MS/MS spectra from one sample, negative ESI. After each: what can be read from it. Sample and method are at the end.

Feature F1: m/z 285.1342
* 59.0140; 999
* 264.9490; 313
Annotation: Composition C14H21O6-; not identified further. A better scan would help confirm this. Estimated probability 0.95. The spectrum may be mixed. Eluted at 1684 s. Collision energy 30.
Peak formulas, by exact mass: 59.0140 = C2H3O2-

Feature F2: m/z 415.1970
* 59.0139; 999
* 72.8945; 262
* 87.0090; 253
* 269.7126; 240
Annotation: Best ion formula, uncertain: C20H31O9-. A better scan would help confirm this. Estimated probability 0.83. The spectrum may be mixed. Eluted at 1684 s. Collision energy 30.
Peak formulas, by exact mass: 59.0139 = C2H3O2- | 87.0090 = C3H3O3-

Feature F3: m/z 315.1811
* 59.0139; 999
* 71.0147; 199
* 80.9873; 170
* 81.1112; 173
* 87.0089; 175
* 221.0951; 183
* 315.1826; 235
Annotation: Composition C16H27O6-; not identified further. A better scan would help confirm this. Estimated probability 0.97. The spectrum may be mixed. Eluted at 1685 s. Collision energy 30.
Peak formulas, by exact mass: 59.0139 = C2H3O2- | 71.0147 = C3H3O2- | 87.0089 = C3H3O3- | 315.1826 = precursor

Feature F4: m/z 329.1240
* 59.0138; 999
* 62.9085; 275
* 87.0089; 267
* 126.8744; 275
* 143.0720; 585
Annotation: Best ion formula, uncertain: C15H21O8-. Estimated probability 0.64. The spectrum may be mixed. Eluted at 1685 s. Collision energy 30.
Peak formulas, by exact mass: 59.0138 = C2H3O2- | 87.0089 = C3H3O3- | 143.0720 = C7H11O3-

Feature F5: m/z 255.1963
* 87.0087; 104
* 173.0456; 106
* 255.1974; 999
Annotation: Best ion formula, uncertain: C15H27O3-. The spectrum may be mixed. Eluted at 1685 s. Collision energy 30.

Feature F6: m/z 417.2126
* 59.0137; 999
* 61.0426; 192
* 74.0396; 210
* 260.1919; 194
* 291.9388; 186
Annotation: Composition C20H33O9-; not identified further. A better scan would help confirm this. Estimated probability 0.95. The spectrum may be mixed. Eluted at 1685 s. Collision energy 30.
Peak formulas, by exact mass: 59.0137 = C2H3O2-

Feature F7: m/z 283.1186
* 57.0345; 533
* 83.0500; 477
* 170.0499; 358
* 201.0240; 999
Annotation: Best ion formula, uncertain: C14H19O6-. A better scan would help confirm this. The spectrum may be mixed. Eluted at 1685 s. Collision energy 30.

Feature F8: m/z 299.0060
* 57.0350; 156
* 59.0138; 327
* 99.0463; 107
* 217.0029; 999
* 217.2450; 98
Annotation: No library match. No formula scored well. The spectrum may be mixed. Eluted at 1685 s. Collision energy 30.

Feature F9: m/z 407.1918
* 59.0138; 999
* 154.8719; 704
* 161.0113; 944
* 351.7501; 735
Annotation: Best ion formula, uncertain: C18H31O10-. A better scan would help confirm this. Some main peaks are unassigned, so the spectrum may be mixed. Eluted at 1685 s. Collision energy 30.

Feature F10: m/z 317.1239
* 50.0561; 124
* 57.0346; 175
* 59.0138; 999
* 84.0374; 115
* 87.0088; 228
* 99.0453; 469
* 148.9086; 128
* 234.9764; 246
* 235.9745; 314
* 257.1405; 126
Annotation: Best ion formula, uncertain: C14H21O8-. This ion alone may not settle the call. Estimated probability 0.77. The spectrum may be mixed. Eluted at 1685 s. Collision energy 30.
Peak formulas, by exact mass: 57.0346 = C3H5O- | 59.0138 = C2H3O2- | 87.0088 = C3H3O3- | 99.0453 = C5H7O2-

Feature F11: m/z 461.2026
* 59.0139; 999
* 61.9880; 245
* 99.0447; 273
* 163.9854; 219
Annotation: Best ion formula, uncertain: C21H33O11-. Estimated probability 0.64. The spectrum may be mixed. Eluted at 1685 s. Collision energy 30.
Peak formulas, by exact mass: 59.0139 = C2H3O2- | 99.0447 = C5H7O2-

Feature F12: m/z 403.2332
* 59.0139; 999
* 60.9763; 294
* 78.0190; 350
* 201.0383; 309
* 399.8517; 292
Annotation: Best ion formula, uncertain: C20H35O8-. Some main peaks are unassigned, so the spectrum may be mixed. The spectrum may be mixed. Eluted at 1686 s. Collision energy 30.

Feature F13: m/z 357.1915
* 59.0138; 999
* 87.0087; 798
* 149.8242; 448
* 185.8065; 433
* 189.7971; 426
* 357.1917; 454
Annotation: Best ion formula, uncertain: C18H29O7-. Estimated probability 0.75. The spectrum may be mixed. Eluted at 1686 s. Collision energy 30.
Peak formulas, by exact mass: 59.0138 = C2H3O2- | 87.0087 = C3H3O3- | 357.1917 = precursor

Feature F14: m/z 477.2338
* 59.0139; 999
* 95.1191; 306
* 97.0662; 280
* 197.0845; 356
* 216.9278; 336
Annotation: Best ion formula, uncertain: C22H37O11-. A better scan would help confirm this. Estimated probability 0.73. Eluted at 1686 s. Collision energy 30.
Peak formulas, by exact mass: 59.0139 = C2H3O2- | 97.0662 = C6H9O-

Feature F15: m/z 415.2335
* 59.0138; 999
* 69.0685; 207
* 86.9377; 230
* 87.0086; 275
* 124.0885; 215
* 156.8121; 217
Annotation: Composition C21H35O8-; not identified further. A better scan would help confirm this. Estimated probability 0.96. The spectrum may be mixed. Eluted at 1686 s. Collision energy 30.
Peak formulas, by exact mass: 59.0138 = C2H3O2- | 87.0086 = C3H3O3-

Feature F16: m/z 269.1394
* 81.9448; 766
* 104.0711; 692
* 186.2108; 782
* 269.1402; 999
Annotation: Best ion formula, uncertain: C14H21O5-. A better scan would help confirm this. The spectrum may be mixed. Eluted at 1686 s. Collision energy 30.

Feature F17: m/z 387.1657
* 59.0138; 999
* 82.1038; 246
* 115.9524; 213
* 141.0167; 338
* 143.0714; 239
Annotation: Best ion formula, uncertain: C18H27O9-. Estimated probability 0.64. The spectrum may be mixed. Eluted at 1686 s. Collision energy 30.
Peak formulas, by exact mass: 59.0138 = C2H3O2- | 143.0714 = C7H11O3-

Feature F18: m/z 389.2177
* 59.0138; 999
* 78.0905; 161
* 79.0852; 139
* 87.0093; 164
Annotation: Best ion formula, uncertain: C19H33O8-. Estimated probability 0.88. The spectrum may be mixed. Eluted at 1686 s. Collision energy 30.
Peak formulas, by exact mass: 59.0138 = C2H3O2- | 87.0093 = C3H3O3-

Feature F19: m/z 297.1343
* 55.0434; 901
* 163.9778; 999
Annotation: Best ion formula, uncertain: C15H21O6-. A better scan would help confirm this. The spectrum may be mixed. Eluted at 1686 s. Collision energy 30.

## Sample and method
Organism: Caenorhabditis elegans
Mass spectrometer: Thermo Orbitrap ID-X Tribrid
Material: whole worms (day 1 adults)
Time: day 1 adult
Medium: NGM plates with OP50, 51 mM NaCl
Method: negative mode lipidomics, C18
Genotype: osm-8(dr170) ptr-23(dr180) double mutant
Sample metadata: sample source: C.Elegans tissue
Project: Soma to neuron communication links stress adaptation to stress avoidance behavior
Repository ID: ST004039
